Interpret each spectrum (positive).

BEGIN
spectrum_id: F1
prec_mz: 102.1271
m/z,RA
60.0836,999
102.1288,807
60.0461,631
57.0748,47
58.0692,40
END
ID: Ion formula probably C6H16N+. Much of the strong signal is not assigned to this ion. Eluted at 5.4 min.

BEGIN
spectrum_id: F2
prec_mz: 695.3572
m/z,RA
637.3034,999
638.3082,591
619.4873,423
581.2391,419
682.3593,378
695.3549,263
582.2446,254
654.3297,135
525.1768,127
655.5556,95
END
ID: Ion formula probably C35H57N2O8P2+. This ion alone may not settle the call. Confidence 0.57. Eluted at 2.9 min.
Peak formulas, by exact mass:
- m/z 695.3549 C35H57N2O8P2+ (precursor)
- m/z 654.3297 C33H54NO8P2+ (loss of C2H3N)
- m/z 638.3082 C33H52O8P2+•
- m/z 637.3034 C33H51O8P2+ (loss of C2H6N2)
- m/z 581.2391 C29H43O8P2+
- m/z 525.1768 C25H35O8P2+

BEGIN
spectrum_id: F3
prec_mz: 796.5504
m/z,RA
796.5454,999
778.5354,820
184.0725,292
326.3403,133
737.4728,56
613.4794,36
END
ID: Ion formula probably C44H79NO9P+. Confidence 0.58. Eluted at 4.4 min.
Peak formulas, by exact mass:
- m/z 796.5454 C44H79NO9P+ (precursor)
- m/z 778.5354 C44H77NO8P+ (loss of H2O)
- m/z 737.4728 C41H70O9P+ (loss of C3H9N)
- m/z 326.3403 C21H44NO+
- m/z 184.0725 C5H15NO4P+

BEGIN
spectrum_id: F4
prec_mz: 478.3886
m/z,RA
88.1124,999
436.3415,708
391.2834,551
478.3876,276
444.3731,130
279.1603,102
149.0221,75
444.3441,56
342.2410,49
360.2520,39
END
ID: Ion formula probably C29H52NO4+. Confidence 0.83. Eluted at 3.4 min.
Peak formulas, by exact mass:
- m/z 478.3876 C29H52NO4+ (precursor)
- m/z 444.3441 C28H46NO3+ (loss of CH6O)
- m/z 436.3415 C26H46NO4+ (loss of C3H6)
- m/z 391.2834 C24H39O4+ (loss of C5H13N)
- m/z 279.1603 C16H23O4+
- m/z 88.1124 C5H14N+

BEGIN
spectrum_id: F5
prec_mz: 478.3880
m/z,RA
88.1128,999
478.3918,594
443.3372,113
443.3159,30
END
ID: Ion formula probably C29H52NO4+. A better scan would help confirm this. Confidence 0.72. Eluted at 2.6 min.
Peak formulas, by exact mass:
- m/z 478.3918 C29H52NO4+ (precursor)
- m/z 88.1128 C5H14N+

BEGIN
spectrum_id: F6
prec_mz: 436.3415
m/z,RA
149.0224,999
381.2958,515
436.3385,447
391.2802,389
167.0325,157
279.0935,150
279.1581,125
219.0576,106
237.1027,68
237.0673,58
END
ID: The ion is C26H46NO4+. A better scan would help confirm this. Eluted at 3.5 min.

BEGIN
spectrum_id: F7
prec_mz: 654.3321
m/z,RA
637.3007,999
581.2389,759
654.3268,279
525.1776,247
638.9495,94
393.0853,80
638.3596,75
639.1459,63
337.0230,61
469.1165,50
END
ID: [M+NH4]+ of C33H50O8P2; best candidate, uncertain: CC(C)(C)c1ccc(OP2(=O)OCC3(CO2)COP(=O)(Oc2ccc(C(C)(C)C)cc2C(C)(C)C)OC3)c(C(C)(C)C)c1. Confidence 0.62. Eluted at 2.7 min.
Chance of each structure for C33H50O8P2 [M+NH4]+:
- CC(C)(C)c1ccc(OP2(=O)OCC3(CO2)COP(=O)(Oc2ccc(C(C)(C)C)cc2C(C)(C)C)OC3)c(C(C)(C)C)c1 (0.62)
- something else (0.38)
Peak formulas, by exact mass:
- m/z 654.3268 C33H54NO8P2+ (precursor)
- m/z 637.3007 C33H51O8P2+ (loss of NH3)
- m/z 581.2389 C29H43O8P2+ (loss of C4H11N)
- m/z 525.1776 C25H35O8P2+
- m/z 469.1165 C21H27O8P2+
- m/z 393.0853 C15H23O8P2+
- m/z 337.0230 C11H15O8P2+

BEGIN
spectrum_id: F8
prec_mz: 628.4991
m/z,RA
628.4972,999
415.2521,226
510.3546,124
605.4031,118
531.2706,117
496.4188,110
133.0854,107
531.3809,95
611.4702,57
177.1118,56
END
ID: Likely formula C32H66O10 ([M+NH4]+, ion C32H70NO10+). Eluted at 2.4 min.

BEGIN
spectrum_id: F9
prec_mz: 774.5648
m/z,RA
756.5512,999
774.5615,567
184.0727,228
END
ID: Probably PC 34:2;O, C42H80NO9P, as [M+H]+. Confidence 0.75. Eluted at 4.4 min.
Peak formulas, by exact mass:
- m/z 774.5615 C42H81NO9P+ (precursor)
- m/z 756.5512 C42H79NO8P+ (loss of H2O)
- m/z 184.0727 C5H15NO4P+

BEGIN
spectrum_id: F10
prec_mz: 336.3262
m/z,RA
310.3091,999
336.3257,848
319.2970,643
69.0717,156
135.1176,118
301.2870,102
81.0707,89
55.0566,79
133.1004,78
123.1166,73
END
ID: The ion is C22H42NO+. A better scan would help confirm this. Confidence 0.91. Eluted at 3.9 min.
Peak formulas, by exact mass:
- m/z 336.3257 C22H42NO+ (precursor)
- m/z 310.3091 C20H40NO+ (loss of C2H2)
- m/z 301.2870 C22H37+ (loss of H2O + NH3)
- m/z 135.1176 C10H15+
- m/z 133.1004 C10H13+
- m/z 123.1166 C9H15+
- m/z 81.0707 C6H9+

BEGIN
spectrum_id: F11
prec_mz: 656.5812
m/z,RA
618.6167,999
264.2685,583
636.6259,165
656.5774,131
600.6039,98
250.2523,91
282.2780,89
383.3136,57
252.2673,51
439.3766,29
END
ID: The ion is C39H78NO6+. Much of the strong signal is not assigned to this ion. Eluted at 8.7 min.

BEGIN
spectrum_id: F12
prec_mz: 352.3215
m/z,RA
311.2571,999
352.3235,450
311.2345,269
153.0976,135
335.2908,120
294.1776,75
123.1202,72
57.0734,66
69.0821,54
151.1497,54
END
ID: Ion formula probably C22H42NO2+. A better scan would help confirm this. Much of the strong signal is not assigned to this ion. Eluted at 2.4 min.

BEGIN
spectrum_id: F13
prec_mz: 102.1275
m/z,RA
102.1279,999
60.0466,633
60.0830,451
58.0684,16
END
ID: Ion formula probably C6H16N+. Eluted at 8.7 min.

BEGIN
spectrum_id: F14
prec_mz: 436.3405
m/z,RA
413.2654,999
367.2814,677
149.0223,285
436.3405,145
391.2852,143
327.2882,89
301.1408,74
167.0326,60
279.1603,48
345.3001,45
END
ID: Ion formula probably C26H46NO4+. Eluted at 3.1 min.

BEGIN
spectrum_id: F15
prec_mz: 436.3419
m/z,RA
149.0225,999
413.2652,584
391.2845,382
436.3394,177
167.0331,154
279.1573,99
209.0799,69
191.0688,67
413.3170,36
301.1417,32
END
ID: Likely formula C26H42O4 ([M+NH4]+, ion C26H46NO4+). Likely class: Benzene and substituted derivatives. A better scan would help confirm this. Confidence 0.82. Eluted at 2.8 min.
Peak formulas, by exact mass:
- m/z 436.3394 C26H46NO4+ (precursor)
- m/z 391.2845 C24H39O4+ (loss of C2H7N)
- m/z 279.1573 C16H23O4+
- m/z 209.0799 C11H13O4+
- m/z 191.0688 C11H11O3+
- m/z 167.0331 C8H7O4+
- m/z 149.0225 C8H5O3+

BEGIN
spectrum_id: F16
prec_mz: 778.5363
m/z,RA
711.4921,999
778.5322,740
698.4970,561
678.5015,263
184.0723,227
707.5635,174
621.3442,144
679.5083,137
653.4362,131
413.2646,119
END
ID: Ion formula probably C44H77NO8P+. Confidence 0.74. Eluted at 5.4 min.
Peak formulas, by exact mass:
- m/z 778.5322 C44H77NO8P+ (precursor)
- m/z 711.4921 C40H72O8P+ (loss of C4H5N)
- m/z 413.2646 C19H42O7P+
- m/z 184.0723 C5H15NO4P+

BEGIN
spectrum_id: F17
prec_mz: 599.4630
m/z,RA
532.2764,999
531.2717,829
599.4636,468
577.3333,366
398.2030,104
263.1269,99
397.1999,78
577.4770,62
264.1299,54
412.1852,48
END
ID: Ion formula probably C36H64NaO5+. This ion alone may not settle the call. Much of the strong signal is not assigned to this ion. Eluted at 3.0 min.

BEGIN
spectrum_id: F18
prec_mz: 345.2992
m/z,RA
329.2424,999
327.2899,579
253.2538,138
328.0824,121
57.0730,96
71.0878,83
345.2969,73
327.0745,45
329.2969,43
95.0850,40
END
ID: The ion is C20H41O4+. A better scan would help confirm this. Much of the strong signal is not assigned to this ion. Eluted at 3.1 min.

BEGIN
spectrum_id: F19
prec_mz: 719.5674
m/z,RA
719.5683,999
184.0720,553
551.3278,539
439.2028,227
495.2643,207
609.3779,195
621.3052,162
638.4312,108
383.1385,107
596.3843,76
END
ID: Ion formula probably C39H80N2O7P+. A better scan would help confirm this. Eluted at 5.7 min.

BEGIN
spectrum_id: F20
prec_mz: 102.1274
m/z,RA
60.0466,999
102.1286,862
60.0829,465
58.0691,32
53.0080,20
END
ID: Ion formula probably C6H16N+. Much of the strong signal is not assigned to this ion. Eluted at 8.3 min.

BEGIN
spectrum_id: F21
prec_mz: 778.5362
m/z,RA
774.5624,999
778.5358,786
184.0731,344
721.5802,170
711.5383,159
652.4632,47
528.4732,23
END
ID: The ion is C44H77NO8P+. Eluted at 5.6 min.

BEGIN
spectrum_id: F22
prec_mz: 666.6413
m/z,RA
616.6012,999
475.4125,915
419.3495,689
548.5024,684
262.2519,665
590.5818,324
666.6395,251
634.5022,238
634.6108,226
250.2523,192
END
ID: Ranked ion formulas (unconfirmed): C42H84NO4+ (43% of fragment height). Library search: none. Eluted at 8.3 min.

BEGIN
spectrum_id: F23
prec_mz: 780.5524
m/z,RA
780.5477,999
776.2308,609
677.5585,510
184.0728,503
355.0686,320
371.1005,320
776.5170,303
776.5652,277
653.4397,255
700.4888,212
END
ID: Ion formula probably C44H79NO8P+. Eluted at 5.6 min.

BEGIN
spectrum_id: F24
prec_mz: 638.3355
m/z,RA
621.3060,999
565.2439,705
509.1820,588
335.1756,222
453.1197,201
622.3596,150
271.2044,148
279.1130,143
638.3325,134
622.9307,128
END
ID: Ion formula probably C33H54NO7P2+. Confidence 0.59. Eluted at 4.7 min.
Chance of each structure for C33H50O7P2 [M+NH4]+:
- CC(C)(C)c1ccc(OP2OCC3(CO2)COP(=O)(Oc2ccc(C(C)(C)C)cc2C(C)(C)C)OC3)c(C(C)(C)C)c1 (0.39)
- something else (0.61)
Peak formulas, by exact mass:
- m/z 638.3325 C33H54NO7P2+ (precursor)
- m/z 621.3060 C33H51O7P2+ (loss of NH3)
- m/z 565.2439 C29H43O7P2+ (loss of C4H11N)
- m/z 509.1820 C25H35O7P2+
- m/z 453.1197 C21H27O7P2+
- m/z 271.2044 C19H27O+

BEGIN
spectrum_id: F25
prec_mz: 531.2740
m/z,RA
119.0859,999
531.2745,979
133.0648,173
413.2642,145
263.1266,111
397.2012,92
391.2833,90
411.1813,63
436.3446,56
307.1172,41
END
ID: Ion formula probably C33H39O6+. This ion alone may not settle the call. Confidence 0.50. Eluted at 2.9 min.
Peak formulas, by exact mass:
- m/z 531.2745 C33H39O6+ (precursor)
- m/z 411.1813 C24H27O6+
- m/z 397.2012 C24H29O5+
- m/z 307.1172 C16H19O6+
- m/z 263.1266 C15H19O4+
- m/z 133.0648 C9H9O+
- m/z 119.0859 C9H11+

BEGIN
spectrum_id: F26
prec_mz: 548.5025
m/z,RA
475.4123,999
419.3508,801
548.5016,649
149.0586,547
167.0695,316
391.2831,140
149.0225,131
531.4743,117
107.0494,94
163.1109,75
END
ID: Likely Irganox 1076, CCCCCCCCCCCCCCCCCCOC(=O)CCc1cc(C(C)(C)C)c(O)c(C(C)(C)C)c1 or a close isomer (C35H62O3, [M+NH4]+). Likely class: Fatty Acyls. Confidence 0.76. Eluted at 8.3 min.
Chance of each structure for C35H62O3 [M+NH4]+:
- Irganox 1076, CCCCCCCCCCCCCCCCCCOC(=O)CCc1cc(C(C)(C)C)c(O)c(C(C)(C)C)c1 (0.76)
- octadecyl 3-(2,3-ditert-butyl-4-hydroxyphenyl)propanoate, CCCCCCCCCCCCCCCCCCOC(=O)CCc1ccc(O)c(C(C)(C)C)c1C(C)(C)C (0.03)
- something else (0.21)
Peak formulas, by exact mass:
- m/z 548.5016 C35H66NO3+ (precursor)
- m/z 531.4743 C35H63O3+ (loss of NH3)
- m/z 475.4123 C31H55O3+ (loss of C4H11N)
- m/z 419.3508 C27H47O3+
- m/z 167.0695 C9H11O3+
- m/z 163.1109 C11H15O+
- m/z 149.0586 C9H9O2+
- m/z 107.0494 C7H7O+

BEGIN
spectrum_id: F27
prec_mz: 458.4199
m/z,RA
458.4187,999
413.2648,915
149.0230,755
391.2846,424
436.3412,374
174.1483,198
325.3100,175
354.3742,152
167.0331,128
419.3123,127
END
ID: The ion is C27H56NO4+. A better scan would help confirm this. Eluted at 5.0 min.

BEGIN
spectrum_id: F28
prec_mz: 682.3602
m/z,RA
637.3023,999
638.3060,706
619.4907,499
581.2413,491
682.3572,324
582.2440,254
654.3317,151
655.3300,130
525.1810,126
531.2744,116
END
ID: Precursor loses C2H4 to 654.3317, C2H7N to 637.3023. No formula scored well. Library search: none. Eluted at 2.9 min.

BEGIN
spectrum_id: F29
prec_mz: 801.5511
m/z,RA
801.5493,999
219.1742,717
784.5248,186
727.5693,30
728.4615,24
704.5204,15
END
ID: [M+NH4]+ of C48H69N3O6; best candidate, uncertain: Irganox 3114, CC(C)(C)c1cc(Cn2c(=O)n(Cc3cc(C(C)(C)C)c(O)c(C(C)(C)C)c3)c(=O)n(Cc3cc(C(C)(C)C)c(O)c(C(C)(C)C)c3)c2=O)cc(C(C)(C)C)c1O. Likely class: Benzene and substituted derivatives. Confidence 0.65. Eluted at 5.6 min.
Chance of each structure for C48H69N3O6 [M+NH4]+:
- Irganox 3114, CC(C)(C)c1cc(Cn2c(=O)n(Cc3cc(C(C)(C)C)c(O)c(C(C)(C)C)c3)c(=O)n(Cc3cc(C(C)(C)C)c(O)c(C(C)(C)C)c3)c2=O)cc(C(C)(C)C)c1O (0.65)
- something else (0.35)
Peak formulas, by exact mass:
- m/z 801.5493 C48H73N4O6+ (precursor)
- m/z 784.5248 C48H70N3O6+ (loss of NH3)
- m/z 219.1742 C15H23O+

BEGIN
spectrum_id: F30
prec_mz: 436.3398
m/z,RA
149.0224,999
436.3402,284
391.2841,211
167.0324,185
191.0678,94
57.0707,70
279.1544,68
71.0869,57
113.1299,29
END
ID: Likely formula C26H42O4 ([M+NH4]+, ion C26H46NO4+). A better scan would help confirm this. Confidence 0.87. Eluted at 8.7 min.
Peak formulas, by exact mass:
- m/z 436.3402 C26H46NO4+ (precursor)
- m/z 391.2841 C24H39O4+ (loss of C2H7N)
- m/z 149.0224 C8H5O3+
- m/z 57.0707 C4H9+

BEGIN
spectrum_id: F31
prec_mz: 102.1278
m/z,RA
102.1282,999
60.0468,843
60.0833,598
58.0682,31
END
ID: Ion formula probably C6H16N+. Much of the strong signal is not assigned to this ion. Eluted at 8.5 min.

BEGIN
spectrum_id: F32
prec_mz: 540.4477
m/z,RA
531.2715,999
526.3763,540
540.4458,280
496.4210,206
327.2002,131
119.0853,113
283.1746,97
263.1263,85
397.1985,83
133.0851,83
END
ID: Ion formula probably C28H62NO8+. A better scan would help confirm this. Much of the strong signal is not assigned to this ion. Eluted at 2.6 min.

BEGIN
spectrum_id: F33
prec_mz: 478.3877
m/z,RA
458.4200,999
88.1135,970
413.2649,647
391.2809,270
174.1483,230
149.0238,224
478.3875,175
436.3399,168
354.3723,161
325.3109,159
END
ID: The ion is C29H52NO4+. A better scan would help confirm this. Eluted at 5.0 min.

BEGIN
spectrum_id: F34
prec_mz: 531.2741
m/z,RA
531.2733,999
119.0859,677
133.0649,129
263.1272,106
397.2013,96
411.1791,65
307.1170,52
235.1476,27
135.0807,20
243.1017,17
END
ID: By mass alone: 119.0859 C9H11+. Ranked ion formulas (unconfirmed): C33H39O6+ (86% of fragment height). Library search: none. Eluted at 3.0 min.

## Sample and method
Organism or sample type: Homo sapiens
Material: plasma
Data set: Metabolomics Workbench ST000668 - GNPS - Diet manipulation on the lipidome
